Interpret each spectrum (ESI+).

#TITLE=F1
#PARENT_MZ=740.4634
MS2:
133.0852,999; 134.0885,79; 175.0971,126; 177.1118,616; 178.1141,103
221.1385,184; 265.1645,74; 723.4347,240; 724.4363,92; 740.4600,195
Tentatively HO-PEG16-OH, OCCOCCOCCOCCOCCOCCOCCOCCOCCOCCOCCOCCOCCOCCOCCOCCO (C32H66O17, [M+NH4]+). Likely class: Organooxygen compounds. Elutes at 4.0 min.
Ranked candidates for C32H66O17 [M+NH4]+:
HO-PEG16-OH, OCCOCCOCCOCCOCCOCCOCCOCCOCCOCCOCCOCCOCCOCCOCCOCCO (0.68)
other (0.32)
Peak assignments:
175.0971: C8H15O4+
177.1118: C8H17O4+
221.1385: C10H21O5+
265.1645: C12H25O6+
723.4347: C32H67O17+ (loss of NH3)
740.4600: C32H70NO17+ precursor

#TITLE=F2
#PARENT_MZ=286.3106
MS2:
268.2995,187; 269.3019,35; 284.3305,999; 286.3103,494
The ion is C18H40NO+. A better scan would help confirm this. Some main peaks are unassigned, so the spectrum may be mixed. Elutes at 7.8 min.

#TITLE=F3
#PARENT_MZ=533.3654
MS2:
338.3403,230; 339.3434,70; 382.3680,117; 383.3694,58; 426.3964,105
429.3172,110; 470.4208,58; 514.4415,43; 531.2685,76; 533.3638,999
The ion is C26H54NaO9+. Another ion of the same compound would help confirm this. Elutes at 7.7 min.

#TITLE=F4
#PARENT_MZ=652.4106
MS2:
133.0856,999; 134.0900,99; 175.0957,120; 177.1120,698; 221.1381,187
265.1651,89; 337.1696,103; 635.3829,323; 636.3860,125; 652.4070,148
Likely HO-PEG14-OH, OCCOCCOCCOCCOCCOCCOCCOCCOCCOCCOCCOCCOCCOCCO (C28H58O15, [M+NH4]+). Likely class: Organooxygen compounds. Elutes at 3.8 min.
Ranked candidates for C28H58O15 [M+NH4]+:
HO-PEG14-OH, OCCOCCOCCOCCOCCOCCOCCOCCOCCOCCOCCOCCOCCOCCO (0.84)
other (0.16)
Peak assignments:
175.0957: C8H15O4+
177.1120: C8H17O4+
221.1381: C10H21O5+
265.1651: C12H25O6+
635.3829: C28H59O15+ (loss of NH3)
652.4070: C28H62NO15+ precursor

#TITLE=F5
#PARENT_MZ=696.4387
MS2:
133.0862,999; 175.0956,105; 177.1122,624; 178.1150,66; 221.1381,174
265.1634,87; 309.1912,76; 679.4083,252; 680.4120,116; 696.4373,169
Tentatively HO-PEG15-OH, OCCOCCOCCOCCOCCOCCOCCOCCOCCOCCOCCOCCOCCOCCOCCO (C30H62O16, [M+NH4]+). Likely class: Organooxygen compounds. Elutes at 3.9 min.
Ranked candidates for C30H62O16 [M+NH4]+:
HO-PEG15-OH, OCCOCCOCCOCCOCCOCCOCCOCCOCCOCCOCCOCCOCCOCCOCCO (0.69)
other (0.31)
Peak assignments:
175.0956: C8H15O4+
177.1122: C8H17O4+
221.1381: C10H21O5+
265.1634: C12H25O6+
309.1912: C14H29O7+
679.4083: C30H63O16+ (loss of NH3)
696.4373: C30H66NO16+ precursor

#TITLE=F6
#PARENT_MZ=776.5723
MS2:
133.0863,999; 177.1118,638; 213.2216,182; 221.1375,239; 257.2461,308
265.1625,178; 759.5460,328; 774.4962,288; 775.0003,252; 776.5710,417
Ion formula probably C38H82NO14+. A better scan would help confirm this. Elutes at 8.4 min.
Ranked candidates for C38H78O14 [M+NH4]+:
CCCCCCCCCCCCOCCOCCOCCOCCOCCOCCOCCOCCOCCOCCOCCOCCOCCO (0.19)
other (0.81)
Peak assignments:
177.1118: C8H17O4+
213.2216: C14H29O+
221.1375: C10H21O5+
257.2461: C16H33O2+
265.1625: C12H25O6+
759.5460: C38H79O14+ (loss of NH3)
776.5710: C38H82NO14+ precursor

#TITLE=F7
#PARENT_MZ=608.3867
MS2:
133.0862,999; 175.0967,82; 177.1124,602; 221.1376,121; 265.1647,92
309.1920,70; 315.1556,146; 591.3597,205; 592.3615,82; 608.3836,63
Likely HO-PEG13-OH, OCCOCCOCCOCCOCCOCCOCCOCCOCCOCCOCCOCCOCCO (C26H54O14, [M+NH4]+). Likely class: Organooxygen compounds. Elutes at 3.7 min.
Ranked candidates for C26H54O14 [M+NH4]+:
HO-PEG13-OH, OCCOCCOCCOCCOCCOCCOCCOCCOCCOCCOCCOCCOCCO (0.74)
other (0.26)
Peak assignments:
175.0967: C8H15O4+
177.1124: C8H17O4+
221.1376: C10H21O5+
265.1647: C12H25O6+
309.1920: C14H29O7+
315.1556: C19H23O4+
591.3597: C26H55O14+ (loss of NH3)
608.3836: C26H58NO14+ precursor

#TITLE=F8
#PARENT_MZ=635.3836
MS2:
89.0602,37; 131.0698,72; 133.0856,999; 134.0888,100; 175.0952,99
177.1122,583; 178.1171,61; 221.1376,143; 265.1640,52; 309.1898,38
Tentatively HO-PEG14-OH, OCCOCCOCCOCCOCCOCCOCCOCCOCCOCCOCCOCCOCCOCCO (C28H58O15, [M+H]+). Elutes at 3.8 min.
Ranked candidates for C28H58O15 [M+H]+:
HO-PEG14-OH, OCCOCCOCCOCCOCCOCCOCCOCCOCCOCCOCCOCCOCCOCCO (0.59)
other (0.41)
Peak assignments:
131.0698: C6H11O3+
175.0952: C8H15O4+
177.1122: C8H17O4+
221.1376: C10H21O5+
265.1640: C12H25O6+

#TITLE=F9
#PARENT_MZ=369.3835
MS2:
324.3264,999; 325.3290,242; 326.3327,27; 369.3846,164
Likely Stearamidopropyl dimethylamine, CCCCCCCCCCCCCCCCCC(=O)NCCCN(C)C or a close isomer (C23H48N2O, [M+H]+). Likely class: Fatty Acyls. Elutes at 8.1 min.
Ranked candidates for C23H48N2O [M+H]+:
Stearamidopropyl dimethylamine, CCCCCCCCCCCCCCCCCC(=O)NCCCN(C)C (0.80)
other (0.20)
Peak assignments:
324.3264: C21H42NO+ (loss of C2H7N)
369.3846: C23H49N2O+ precursor

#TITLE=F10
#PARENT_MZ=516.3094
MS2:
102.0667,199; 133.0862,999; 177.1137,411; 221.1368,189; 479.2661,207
Candidate ion formulas, none certain: C26H47NO7P+ (85% of fragment height). Elutes at 4.4 min.

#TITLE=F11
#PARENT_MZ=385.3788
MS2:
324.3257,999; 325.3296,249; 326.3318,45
Likely formula C23H48N2O2 ([M+H]+, ion C23H49N2O2+). Elutes at 8.1 min.
Ranked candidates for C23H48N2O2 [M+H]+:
N,N-dimethyl-3-(octadecanoylamino)propan-1-amine oxide, CCCCCCCCCCCCCCCCCC(=O)NCCC[N+](C)(C)[O-] (0.49)
other (0.51)
Peak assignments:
324.3257: C21H42NO+ (loss of C2H7NO)

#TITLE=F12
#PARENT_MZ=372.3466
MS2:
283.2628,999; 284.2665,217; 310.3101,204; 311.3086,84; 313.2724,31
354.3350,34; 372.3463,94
Likely formula C22H45NO3 ([M+H]+, ion C22H46NO3+). Elutes at 7.8 min.
Ranked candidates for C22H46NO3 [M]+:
2-hexadecanoyloxyethyl-(2-hydroxyethyl)-dimethylazanium, CCCCCCCCCCCCCCCC(=O)OCC[N+](C)(C)CCO (0.11)
other (0.89)
Peak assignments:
283.2628: C18H35O2+ (loss of C4H11NO)
310.3101: C20H40NO+ (loss of C2H6O2)
372.3463: C22H46NO3+ precursor

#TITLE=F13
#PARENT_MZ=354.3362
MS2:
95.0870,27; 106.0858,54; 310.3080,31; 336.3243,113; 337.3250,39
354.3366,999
Ion formula probably C22H44NO2+. A better scan would help confirm this. Elutes at 7.1 min.
Peak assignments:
95.0870: C7H11+
106.0858: C4H12NO2+
310.3080: C20H40NO+ (loss of C2H4O)
336.3243: C22H42NO+ (loss of H2O)
354.3366: C22H44NO2+ precursor

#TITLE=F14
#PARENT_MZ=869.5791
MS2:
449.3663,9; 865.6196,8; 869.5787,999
Likely formula C22H42O8 ([2M+H]+, ion C44H85O16+). Another ion of the same compound would help confirm this. Elutes at 8.3 min.
Peak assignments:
449.3663: C28H49O4+
869.5787: C44H85O16+ precursor

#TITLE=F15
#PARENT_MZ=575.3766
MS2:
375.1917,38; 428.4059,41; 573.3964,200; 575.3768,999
The ion is C28H56NaO10+. Another ion of the same compound would help confirm this. Elutes at 8.1 min.

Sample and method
Study organism: Homo sapiens
MS platform: maXis
Sample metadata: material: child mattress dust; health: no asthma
Study: Mattress Dust
